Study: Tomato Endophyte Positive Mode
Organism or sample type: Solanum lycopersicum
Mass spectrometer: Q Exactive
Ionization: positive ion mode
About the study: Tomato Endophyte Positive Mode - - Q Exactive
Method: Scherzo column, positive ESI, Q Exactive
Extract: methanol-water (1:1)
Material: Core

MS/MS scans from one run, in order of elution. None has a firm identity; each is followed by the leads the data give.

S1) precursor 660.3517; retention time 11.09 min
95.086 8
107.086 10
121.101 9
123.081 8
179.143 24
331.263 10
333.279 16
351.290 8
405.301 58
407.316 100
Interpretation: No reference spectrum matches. Candidate ion formulas, none certain: C32H55NO11P+ (score 0.23, explains 100%). By mass alone: 123.081 C8H11O+, 121.101 C9H13+, 107.086 C8H11+, 95.086 C7H11+.

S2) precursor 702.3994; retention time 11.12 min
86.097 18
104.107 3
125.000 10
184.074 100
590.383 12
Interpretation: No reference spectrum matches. Candidate ion formulas, none certain: C35H61NO11P+ (score 0.17, explains 100%). By mass alone: 86.097 C5H12N+.

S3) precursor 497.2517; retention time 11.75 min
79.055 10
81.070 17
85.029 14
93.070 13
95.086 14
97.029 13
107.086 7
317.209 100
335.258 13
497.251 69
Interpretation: Best ion formula, uncertain: C27H38NaO7+. Confidence 0.52.
Peak formulas, by exact mass: 79.055: C6H7+ | 81.070: C6H9+ | 85.029: C4H5O2+ | 93.070: C7H9+ | 95.086: C7H11+ | 97.029: C5H5O2+ | 107.086: C8H11+ | 317.209: C18H30NaO3+ | 335.258: C21H35O3+ | 497.251: precursor

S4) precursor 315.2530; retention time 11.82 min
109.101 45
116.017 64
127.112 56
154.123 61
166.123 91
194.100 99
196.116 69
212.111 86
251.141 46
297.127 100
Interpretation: Best ion formula, uncertain: C18H35O4+. Some main peaks are unassigned, so the spectrum may be mixed.

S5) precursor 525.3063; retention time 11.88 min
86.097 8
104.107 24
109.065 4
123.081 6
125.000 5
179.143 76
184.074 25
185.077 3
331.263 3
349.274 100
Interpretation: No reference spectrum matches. No formula scored well. Neutral losses: C6H8O6 to 349.274. By mass alone: 123.081 C8H11O+, 104.107 C5H14NO+, 86.097 C5H12N+. Commonly read as 104.107 (choline), though other structures fit.

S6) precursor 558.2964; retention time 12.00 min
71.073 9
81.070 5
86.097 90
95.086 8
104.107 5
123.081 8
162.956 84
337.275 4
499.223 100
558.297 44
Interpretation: C26H50KNO7P+; most likely C26H50NO7P as [M+K]+. No structure assigned. Confidence 0.75.
Peak formulas, by exact mass: 81.070: C6H9+ | 86.097: C5H12N+ | 95.086: C7H11+ | 104.107: C5H14NO+ | 123.081: C8H11O+ | 162.956: C2H5KO4P+ | 337.275: C21H37O3+ | 499.223: C23H41KO7P+ (C3H9N lost) | 558.297: precursor

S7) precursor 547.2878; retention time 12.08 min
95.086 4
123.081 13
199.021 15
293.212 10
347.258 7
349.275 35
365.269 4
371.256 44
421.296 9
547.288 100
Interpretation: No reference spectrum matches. Candidate ion formulas, none certain: C28H44NaO9+ (score 0.26, explains 96%). Neutral losses: C6H8O6 to 371.256. By mass alone: 123.081 C8H11O+, 95.086 C7H11+.

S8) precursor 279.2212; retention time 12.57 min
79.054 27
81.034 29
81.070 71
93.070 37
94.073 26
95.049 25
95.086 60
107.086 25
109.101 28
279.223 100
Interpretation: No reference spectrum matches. No formula scored well. By mass alone: 79.054 C6H7+.

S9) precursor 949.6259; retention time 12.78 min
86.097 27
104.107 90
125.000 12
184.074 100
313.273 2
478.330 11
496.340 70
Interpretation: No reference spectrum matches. No formula scored well. By mass alone: 104.107 C5H14NO+, 86.097 C5H12N+. Commonly read as 104.107 (choline), though other structures fit.

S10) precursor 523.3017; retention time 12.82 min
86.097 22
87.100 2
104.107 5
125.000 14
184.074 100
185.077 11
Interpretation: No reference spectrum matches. No formula scored well. By mass alone: 104.107 C5H14NO+, 86.097 C5H12N+.

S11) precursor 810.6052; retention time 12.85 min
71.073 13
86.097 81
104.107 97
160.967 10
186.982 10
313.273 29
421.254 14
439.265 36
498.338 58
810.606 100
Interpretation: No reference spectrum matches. No formula scored well. By mass alone: 104.107 C5H14NO+, 86.097 C5H12N+. Commonly read as 104.107 (choline), though other structures fit.

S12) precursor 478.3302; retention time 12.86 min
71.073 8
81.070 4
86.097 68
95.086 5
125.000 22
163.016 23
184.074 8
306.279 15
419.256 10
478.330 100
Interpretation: Probably LPC 16:0, C24H50NO7P, as [M+H-H2O]+. Confidence 0.80.
Peak formulas, by exact mass: 81.070: C6H9+ | 86.097: C5H12N+ | 95.086: C7H11+ | 125.000: C2H6O4P+ | 163.016: C5H8O4P+ | 184.074: C5H15NO4P+ | 306.279: C20H36NO+ | 419.256: C21H40O6P+ (C3H9N lost) | 478.330: precursor

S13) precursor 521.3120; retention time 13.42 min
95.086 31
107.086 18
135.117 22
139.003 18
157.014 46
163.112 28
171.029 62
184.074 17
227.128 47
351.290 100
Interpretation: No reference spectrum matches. Candidate ion formulas, none certain: C29H45O8+ (score 0.75, explains 97%). Assuming C29H45O8+: assigned ions: 351.290 C22H39O3+, 227.128 C12H19O4+, 171.029 C7H7O5+, 163.112 C11H15O+, 157.014 C6H5O5+, 135.117 C10H15+, 107.086 C8H11+, 95.086 C7H11+.

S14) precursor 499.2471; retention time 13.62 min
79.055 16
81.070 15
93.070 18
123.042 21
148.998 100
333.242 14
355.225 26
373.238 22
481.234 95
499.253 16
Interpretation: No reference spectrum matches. No formula scored well. By mass alone: 93.070 C7H9+, 81.070 C6H9+, 79.055 C6H7+.

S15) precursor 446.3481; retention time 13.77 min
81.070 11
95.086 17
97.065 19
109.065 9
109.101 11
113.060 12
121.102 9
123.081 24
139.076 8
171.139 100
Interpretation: Best ion formula, uncertain: C24H48NO6+. Confidence 0.64.
Peak formulas, by exact mass: 81.070: C6H9+ | 95.086: C7H11+ | 97.065: C6H9O+ | 109.065: C7H9O+ | 109.101: C8H13+ | 113.060: C6H9O2+ | 121.102: C9H13+ | 123.081: C8H11O+ | 139.076: C8H11O2+ | 171.139: C10H19O2+

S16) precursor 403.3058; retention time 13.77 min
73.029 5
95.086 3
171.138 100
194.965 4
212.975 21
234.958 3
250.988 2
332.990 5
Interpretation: C22H43O6+; most likely C22H42O6 as [M+H]+. No structure assigned. Confidence 0.79.
Structure candidates for C22H42O6 [M+H]+, most likely first: Triethylene glycol bis(2-ethylhexanoate), CCCCC(CC)C(=O)OCCOCCOCCOC(=O)C(CC)CCCC: 0.30 | 2-[2-[2-(2-ethylhexanoyloxy)ethoxy]ethoxy]ethyl octanoate, CCCCCCCC(=O)OCCOCCOCCOC(=O)C(CC)CCCC: 0.03 | something else: 0.67
Peak formulas, by exact mass: 73.029: C3H5O2+ | 171.138: C10H19O2+

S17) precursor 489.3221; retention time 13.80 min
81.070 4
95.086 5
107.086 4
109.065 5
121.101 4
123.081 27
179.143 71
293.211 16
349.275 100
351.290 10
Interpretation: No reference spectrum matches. Candidate ion formulas, none certain: C29H45O6+ (score 0.80, explains 97%). Assuming C29H45O6+: fragments: 351.290 C22H39O3+, 349.275 C22H37O3+, 293.211 C18H29O3+, 179.143 C12H19O+, 123.081 C8H11O+, 109.065 C7H9O+, 107.086 C8H11+, 95.086 C7H11+, 81.070 C6H9+.

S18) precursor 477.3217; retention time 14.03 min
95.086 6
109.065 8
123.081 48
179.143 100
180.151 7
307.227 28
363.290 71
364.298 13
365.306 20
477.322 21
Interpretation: Best ion formula, uncertain: C28H45O6+. This ion alone may not settle the call. Confidence 0.68.
Peak formulas, by exact mass: 95.086: C7H11+ | 109.065: C7H9O+ | 123.081: C8H11O+ | 179.143: C12H19O+ | 307.227: C19H31O3+ | 363.290: C23H39O3+ | 364.298: C23H40O3+• | 365.306: C23H41O3+ | 477.322: precursor

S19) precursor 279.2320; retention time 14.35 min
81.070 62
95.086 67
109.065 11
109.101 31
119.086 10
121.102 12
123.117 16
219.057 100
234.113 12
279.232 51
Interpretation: Composition C18H31O2+; not identified further. Confidence 1.00.
Peak formulas, by exact mass: 81.070: C6H9+ | 95.086: C7H11+ | 109.065: C7H9O+ | 109.101: C8H13+ | 119.086: C9H11+ | 121.102: C9H13+ | 123.117: C9H15+ | 279.232: precursor

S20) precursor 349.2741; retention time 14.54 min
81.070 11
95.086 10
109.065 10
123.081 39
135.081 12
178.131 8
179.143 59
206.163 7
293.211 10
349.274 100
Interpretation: [M+H]+ of C22H36O3; a weak lead is 12,15-Epoxy-13,14-dimethyleicosa-10,12,14-trienoic acid, CCCCCc1oc(C=CCCCCCCCCC(=O)O)c(C)c1C or something close to it. Confidence 0.52.
Structure candidates for C22H36O3 [M+H]+, most likely first: 12,15-Epoxy-13,14-dimethyleicosa-10,12,14-trienoic acid, CCCCCc1oc(C=CCCCCCCCCC(=O)O)c(C)c1C: 0.52 | something else: 0.48
Peak formulas, by exact mass: 81.070: C6H9+ | 95.086: C7H11+ | 109.065: C7H9O+ | 123.081: C8H11O+ | 135.081: C9H11O+ | 179.143: C12H19O+ | 293.211: C18H29O3+ (C4H8 lost) | 349.274: precursor

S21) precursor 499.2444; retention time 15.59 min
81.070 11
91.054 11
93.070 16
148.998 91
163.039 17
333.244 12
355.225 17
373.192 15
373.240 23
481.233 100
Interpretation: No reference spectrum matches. No formula scored well. Neutral losses: H2O to 481.233. By mass alone: 93.070 C7H9+, 91.054 C7H7+, 81.070 C6H9+.
